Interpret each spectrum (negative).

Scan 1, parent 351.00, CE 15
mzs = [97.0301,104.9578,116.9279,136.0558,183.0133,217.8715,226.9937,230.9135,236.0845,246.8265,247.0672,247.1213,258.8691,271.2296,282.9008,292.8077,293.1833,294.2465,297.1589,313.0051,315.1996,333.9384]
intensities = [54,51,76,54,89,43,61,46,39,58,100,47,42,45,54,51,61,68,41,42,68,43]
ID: Unknown. Retention 11.4 min.

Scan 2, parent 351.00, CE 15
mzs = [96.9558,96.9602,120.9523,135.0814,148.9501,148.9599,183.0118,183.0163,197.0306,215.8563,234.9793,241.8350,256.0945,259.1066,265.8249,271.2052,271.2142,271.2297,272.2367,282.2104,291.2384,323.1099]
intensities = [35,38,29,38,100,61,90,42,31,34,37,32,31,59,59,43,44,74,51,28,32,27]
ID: No annotation. Retention 10.7 min.

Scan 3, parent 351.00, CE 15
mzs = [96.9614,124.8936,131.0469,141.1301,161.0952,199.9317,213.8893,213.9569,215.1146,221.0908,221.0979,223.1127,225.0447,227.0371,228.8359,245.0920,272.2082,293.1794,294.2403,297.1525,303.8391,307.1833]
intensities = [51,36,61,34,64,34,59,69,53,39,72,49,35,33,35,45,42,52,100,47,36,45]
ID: Not annotated. Retention 11.6 min.

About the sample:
Instrument: Waters SYNAPT G2-S
